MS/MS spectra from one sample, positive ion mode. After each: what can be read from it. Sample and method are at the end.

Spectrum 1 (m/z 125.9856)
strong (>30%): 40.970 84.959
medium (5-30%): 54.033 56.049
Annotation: Reads as inorganic or metal-containing ion. This scan alone may not settle the call. Confidence 0.78. Retention 669 s.

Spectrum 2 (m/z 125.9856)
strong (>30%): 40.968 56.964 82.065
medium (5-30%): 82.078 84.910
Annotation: Reads as inorganic or metal-containing ion. Confidence 0.65. Retention 669 s.

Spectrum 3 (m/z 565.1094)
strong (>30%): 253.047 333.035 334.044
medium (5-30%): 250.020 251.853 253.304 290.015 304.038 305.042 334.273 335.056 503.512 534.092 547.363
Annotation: Ranked ion formulas (unconfirmed): C24H25N2O12S+ 0.13. Retention 670 s.

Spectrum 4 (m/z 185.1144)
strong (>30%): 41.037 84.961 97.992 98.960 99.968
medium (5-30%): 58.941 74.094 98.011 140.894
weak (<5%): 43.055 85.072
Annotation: Reads as inorganic or metal-containing ion. Confidence 0.80. Retention 674 s.

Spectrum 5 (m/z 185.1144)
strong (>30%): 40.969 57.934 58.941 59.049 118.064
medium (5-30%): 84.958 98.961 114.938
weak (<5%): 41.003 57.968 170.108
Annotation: Reads as inorganic or metal-containing ion. This scan alone may not settle the call. Confidence 0.78. Retention 674 s.

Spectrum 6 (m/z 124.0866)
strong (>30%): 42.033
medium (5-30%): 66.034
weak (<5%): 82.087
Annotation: Ion C6H10N3+, likely [M+H]+ of C6H9N3; structure open. Confidence 0.77. Retention 677 s.
Peak assignments: 42.033 C2H4N+ loss of C4H6N2 | 66.034 C4H4N+ loss of C2H6N2
Candidates for C6H9N3 [M+H]+, with the chance of each: 2-amino-4,6-dimethylpyrimidine, Cc1cc(C)nc(N)n1 (0.33) | 2,5-dimethylpyrimidin-4-amine, Cc1ncc(C)c(N)n1 (0.14) | other (0.53)

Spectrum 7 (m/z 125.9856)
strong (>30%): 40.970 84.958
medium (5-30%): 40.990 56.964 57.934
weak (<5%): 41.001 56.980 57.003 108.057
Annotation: Reads as inorganic or metal-containing ion. Confidence 0.80. Retention 677 s.

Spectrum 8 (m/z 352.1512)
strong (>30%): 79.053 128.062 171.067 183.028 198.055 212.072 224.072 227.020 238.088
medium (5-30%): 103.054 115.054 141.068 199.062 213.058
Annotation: Ion C19H23NNaO4+, likely [M+Na]+ of C19H23NO4; structure open. This ion alone may not settle the call. Confidence 0.74. Retention 678 s.
Peak assignments: 103.054 C8H7+ | 115.054 C9H7+ | 128.062 C10H8+• | 171.067 C11H9NO+• | 183.028 C9H6NNaO2+• | 198.055 C12H8NO2+ | 199.062 C12H9NO2+• | 224.072 C14H10NO2+ | 227.020 C10H6NNaO4+•

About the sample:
Organism: Aspergillus section Flavi
Mass spectrometer: Agilent Quadrupole Time-of-Flight LC/MS
Medium: Czapek yeast agar (CYA)
Extract: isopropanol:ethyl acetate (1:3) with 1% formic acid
Time: 7 days
Material: agar culture plugs
Data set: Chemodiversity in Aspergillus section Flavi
